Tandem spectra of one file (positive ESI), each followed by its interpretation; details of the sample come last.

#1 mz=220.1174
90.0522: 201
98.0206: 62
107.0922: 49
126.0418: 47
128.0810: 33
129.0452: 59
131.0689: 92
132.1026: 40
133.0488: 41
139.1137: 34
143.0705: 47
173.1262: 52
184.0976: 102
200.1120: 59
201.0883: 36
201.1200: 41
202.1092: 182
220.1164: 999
Composition C9H18NO5+; not identified further. Eluted at 46 s.

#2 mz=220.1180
83.0497: 38 [C5H7O+]
84.0810: 42 [C5H10N+]
86.0971: 84
90.0539: 370 [C3H8NO2+]
95.0495: 35 [C6H7O+]
105.0638: 38
124.0752: 63 [C7H10NO+]
130.0826: 42
159.0694: 53
163.0303: 39
173.1257: 96
178.9994: 49
184.0952: 71 [C9H14NO3+]
202.1067: 202 [C9H16NO4+]
203.1086: 71
207.0883: 50
214.0731: 49
220.1177: 999 [precursor]
Tentatively pantothenic acid, CC(C)(CO)C(O)C(=O)NCCC(=O)O (C9H17NO5, [M+H]+). Eluted at 47 s.
Chance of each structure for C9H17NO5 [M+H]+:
pantothenic acid, CC(C)(CO)C(O)C(=O)NCCC(=O)O, p=0.58
2-[(2,4-dihydroxy-3,3-dimethylbutanoyl)amino]propanoic acid, CC(NC(=O)C(O)C(C)(C)CO)C(=O)O, p=0.05
none of these, p=0.37

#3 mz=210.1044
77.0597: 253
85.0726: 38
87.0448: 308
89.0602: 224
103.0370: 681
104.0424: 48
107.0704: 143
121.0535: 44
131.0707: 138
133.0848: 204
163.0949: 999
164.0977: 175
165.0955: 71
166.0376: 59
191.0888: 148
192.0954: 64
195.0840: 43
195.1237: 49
No formula scored well. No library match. Eluted at 47 s.

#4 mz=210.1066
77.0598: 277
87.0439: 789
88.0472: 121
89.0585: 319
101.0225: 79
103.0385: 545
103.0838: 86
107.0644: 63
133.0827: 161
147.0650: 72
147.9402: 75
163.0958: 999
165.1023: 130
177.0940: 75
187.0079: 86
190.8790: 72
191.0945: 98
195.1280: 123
By mass alone: 103.0385 C4H7O3+, 77.0598 C3H9O2+. No formula scored well. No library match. Eluted at 48 s.

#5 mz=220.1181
90.0538: 543 [C3H8NO2+]
91.0560: 38
98.0224: 39 [C4H4NO2+]
124.0391: 58 [C6H6NO2+]
124.0765: 43
128.0354: 42
130.9641: 47
142.0859: 62 [C7H12NO2+]
143.0705: 39 [C7H11O3+]
148.0648: 46
160.1014: 50
184.0985: 118
201.0743: 41
202.0495: 41
202.1096: 326
203.1102: 99
205.0456: 45
220.1171: 999 [precursor]
Tentatively pantothenic acid, CC(C)(CO)C(O)C(=O)NCCC(=O)O (C9H17NO5, [M+H]+). Eluted at 48 s.
Chance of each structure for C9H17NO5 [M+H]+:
pantothenic acid, CC(C)(CO)C(O)C(=O)NCCC(=O)O, p=0.58
none of these, p=0.42

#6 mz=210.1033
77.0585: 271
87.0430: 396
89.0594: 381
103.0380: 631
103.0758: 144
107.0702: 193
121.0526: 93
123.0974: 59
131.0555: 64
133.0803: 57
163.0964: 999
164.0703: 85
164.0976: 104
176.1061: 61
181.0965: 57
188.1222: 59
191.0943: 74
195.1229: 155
No formula scored well. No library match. Eluted at 49 s.

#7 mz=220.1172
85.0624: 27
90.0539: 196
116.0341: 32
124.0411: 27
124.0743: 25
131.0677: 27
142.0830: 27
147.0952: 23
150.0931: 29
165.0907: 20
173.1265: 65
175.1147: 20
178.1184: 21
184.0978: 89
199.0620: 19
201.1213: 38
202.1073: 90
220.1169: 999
Tentatively pantothenic acid, CC(C)(CO)C(O)C(=O)NCCC(=O)O (C9H17NO5, [M+H]+). Eluted at 49 s.

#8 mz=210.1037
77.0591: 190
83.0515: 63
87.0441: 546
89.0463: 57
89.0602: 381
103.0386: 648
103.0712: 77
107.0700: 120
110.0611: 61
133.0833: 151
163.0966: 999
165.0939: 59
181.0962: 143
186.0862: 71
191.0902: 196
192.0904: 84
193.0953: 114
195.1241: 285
No formula scored well. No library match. Eluted at 50 s.

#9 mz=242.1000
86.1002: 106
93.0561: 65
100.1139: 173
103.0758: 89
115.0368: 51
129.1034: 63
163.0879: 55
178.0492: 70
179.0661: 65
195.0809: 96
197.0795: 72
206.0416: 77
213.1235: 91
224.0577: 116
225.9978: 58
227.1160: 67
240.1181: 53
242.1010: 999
No formula scored well. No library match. Eluted at 51 s.

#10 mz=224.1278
93.0707: 28
120.0790: 28
121.0270: 150 [C7H5O2+]
121.0637: 24
125.0711: 50
129.9884: 22
165.0537: 999 [C9H9O3+]
166.0599: 128
177.9817: 32
178.1157: 29
178.9227: 25
182.9908: 43
195.0739: 28
201.9834: 28
206.1896: 22
219.0340: 28
224.1272: 493 [precursor]
Composition C12H18NO3+; not identified further. A better scan would help confirm this. Eluted at 67 s.

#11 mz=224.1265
79.0544: 24
91.0525: 20
93.0697: 26
105.0408: 24
121.0283: 177 [C7H5O2+]
159.9674: 39
165.0537: 999 [C9H9O3+]
166.0513: 63
178.1221: 40
178.9901: 24
204.9895: 22
205.0998: 26
224.1283: 543 [precursor]
Tentative composition C12H18NO3+. Eluted at 69 s.

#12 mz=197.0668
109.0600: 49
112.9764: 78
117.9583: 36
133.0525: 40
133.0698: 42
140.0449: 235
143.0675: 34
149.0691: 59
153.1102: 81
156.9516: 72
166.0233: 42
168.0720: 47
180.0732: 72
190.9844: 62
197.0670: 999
Ion C7H9N4O3+, likely [M+H]+ of C7H8N4O3; structure open. Eluted at 83 s.

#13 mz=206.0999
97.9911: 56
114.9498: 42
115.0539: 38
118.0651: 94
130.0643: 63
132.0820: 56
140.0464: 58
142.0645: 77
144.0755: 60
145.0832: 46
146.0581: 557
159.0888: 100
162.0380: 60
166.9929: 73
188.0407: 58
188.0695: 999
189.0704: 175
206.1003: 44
By mass alone: 144.0755 C5H10N3O2+, 130.0643 C9H8N+, 118.0651 C8H8N+. No formula scored well. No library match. Eluted at 84 s.

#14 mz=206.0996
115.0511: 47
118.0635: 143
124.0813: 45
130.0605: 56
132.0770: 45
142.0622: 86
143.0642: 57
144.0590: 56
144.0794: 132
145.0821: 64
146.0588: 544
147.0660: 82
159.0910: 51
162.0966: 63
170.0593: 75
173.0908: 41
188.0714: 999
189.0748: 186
By mass alone: 144.0794 C10H10N+. No formula scored well. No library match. Eluted at 86 s.

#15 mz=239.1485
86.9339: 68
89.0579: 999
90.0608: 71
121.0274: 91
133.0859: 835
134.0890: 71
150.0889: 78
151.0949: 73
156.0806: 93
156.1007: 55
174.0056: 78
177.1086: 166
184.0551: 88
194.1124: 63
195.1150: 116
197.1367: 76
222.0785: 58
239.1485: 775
Composition C10H23O6+; not identified further. A better scan would help confirm this. Eluted at 101 s.

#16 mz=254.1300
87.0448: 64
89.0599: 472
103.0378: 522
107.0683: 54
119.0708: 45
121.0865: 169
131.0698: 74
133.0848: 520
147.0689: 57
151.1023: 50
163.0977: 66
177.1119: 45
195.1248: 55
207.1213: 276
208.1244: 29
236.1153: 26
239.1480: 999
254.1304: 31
No formula scored well. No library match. Eluted at 109 s.

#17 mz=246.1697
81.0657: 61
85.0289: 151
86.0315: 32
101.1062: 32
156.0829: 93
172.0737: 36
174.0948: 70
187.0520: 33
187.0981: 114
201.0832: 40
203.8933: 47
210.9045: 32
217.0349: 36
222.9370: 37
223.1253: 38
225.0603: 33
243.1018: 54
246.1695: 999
Composition C12H24NO4+; not identified further. A better scan would help confirm this. Eluted at 116 s.

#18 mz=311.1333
86.0962: 46
87.0435: 59 [C4H7O2+]
89.0599: 135 [C4H9O2+]
103.0394: 999 [C4H7O3+]
103.0742: 89 [C5H11O2+]
131.0713: 80
133.0842: 89
147.0648: 125 [C6H11O4+]
163.0939: 105
166.0333: 43
191.0902: 151 [C8H15O5+]
207.1223: 90 [C9H19O5+]
230.1150: 42
235.1169: 145 [C10H19O6+]
265.1249: 122
266.1372: 45
297.1568: 130
311.1353: 69 [precursor]
Tentative composition C12H23O9+. Eluted at 127 s.
Chance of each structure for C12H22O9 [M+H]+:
O=CC(O)CC(OC1CC(O)C(O)C(CO)O1)C(O)CO, p=0.10
COC(=O)OCCOCCOCCOCCOC(=O)OC, p=0.07
none of these, p=0.83

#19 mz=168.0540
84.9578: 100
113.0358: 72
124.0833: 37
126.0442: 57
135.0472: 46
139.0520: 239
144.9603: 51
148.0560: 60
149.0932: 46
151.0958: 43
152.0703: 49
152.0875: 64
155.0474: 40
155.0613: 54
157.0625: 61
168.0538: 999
Losses from the precursor: C2H2O to 126.0442. No formula scored well. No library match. Eluted at 127 s.

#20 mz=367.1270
124.0673: 48
163.0258: 101 [C8H5NO3+•]
187.1796: 54
189.0473: 65
190.0576: 63
207.0607: 184
208.1063: 53
214.1082: 62
241.0891: 54
251.0822: 89
277.0963: 131 [C17H13N2O2+]
293.1930: 50
307.0507: 68
318.6934: 47
321.1225: 999 [C19H17N2O3+]
322.1285: 254
348.1630: 48
365.1861: 84
Tentative composition C20H19N2O5+. A better scan would help confirm this. Eluted at 127 s.

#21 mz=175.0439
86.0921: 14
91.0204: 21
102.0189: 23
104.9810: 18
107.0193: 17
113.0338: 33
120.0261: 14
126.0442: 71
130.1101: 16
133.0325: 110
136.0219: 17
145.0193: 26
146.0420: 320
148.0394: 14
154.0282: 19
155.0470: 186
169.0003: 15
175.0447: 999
Losses from the precursor: C2H2O to 133.0325. No formula scored well. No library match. Eluted at 129 s.

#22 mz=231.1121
130.0628: 78
139.0448: 53
143.0737: 106
144.0783: 92
146.0568: 33
154.0650: 62 [C11H8N+]
156.0804: 61 [C11H10N+]
157.0851: 99
158.0956: 999 [C11H12N+]
168.0789: 154
169.0874: 55
173.0976: 32
188.0733: 227
189.0746: 62
204.0780: 91
212.0460: 61
214.0865: 292
231.1126: 796 [precursor]
Likely Tetrahydroharman-3-carboxylic acid, CC1NC(C(=O)O)Cc2c1[nH]c1ccccc21 (C13H14N2O2, [M+H]+). A better scan would help confirm this. Eluted at 133 s.
Chance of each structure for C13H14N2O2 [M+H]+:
Tetrahydroharman-3-carboxylic acid, CC1NC(C(=O)O)Cc2c1[nH]c1ccccc21, p=0.77
none of these, p=0.23

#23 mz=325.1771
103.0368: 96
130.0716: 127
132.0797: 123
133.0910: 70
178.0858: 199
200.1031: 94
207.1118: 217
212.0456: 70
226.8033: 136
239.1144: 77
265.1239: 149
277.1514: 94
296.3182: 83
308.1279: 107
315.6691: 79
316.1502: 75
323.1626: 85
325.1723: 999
Tentative composition C16H25N2O5+. A better scan would help confirm this. Eluted at 133 s.

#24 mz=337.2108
84.0823: 31
116.0750: 32
136.0737: 75
156.9707: 28
164.0683: 53 [C7H11NNaO2+]
166.0451: 29
180.0990: 999 [C8H15NNaO2+]
181.1051: 84
182.0807: 112 [C9H12NO3+]
198.1071: 61
199.1155: 31
203.0777: 31
220.1004: 28
223.0576: 39
314.9448: 29
318.0836: 30
319.1243: 36
335.1691: 237
Tentative composition C16H30N2NaO4+. A better scan would help confirm this. Eluted at 134 s.

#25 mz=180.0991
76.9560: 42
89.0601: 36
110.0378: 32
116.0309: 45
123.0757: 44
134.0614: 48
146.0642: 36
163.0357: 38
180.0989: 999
Composition C8H15NNaO2+; not identified further. A better scan would help confirm this. Eluted at 134 s.

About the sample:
Species: Homo sapiens
Acquired on: maXis impact HD
Preparation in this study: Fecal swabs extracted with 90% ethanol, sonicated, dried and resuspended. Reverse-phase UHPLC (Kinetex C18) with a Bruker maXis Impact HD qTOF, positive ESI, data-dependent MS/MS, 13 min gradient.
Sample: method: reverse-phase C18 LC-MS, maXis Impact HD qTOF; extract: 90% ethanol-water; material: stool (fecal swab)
Project: American Gut Phase 1 - Metabolomics
Tags: human, stool, fecal, metabolome
Accession: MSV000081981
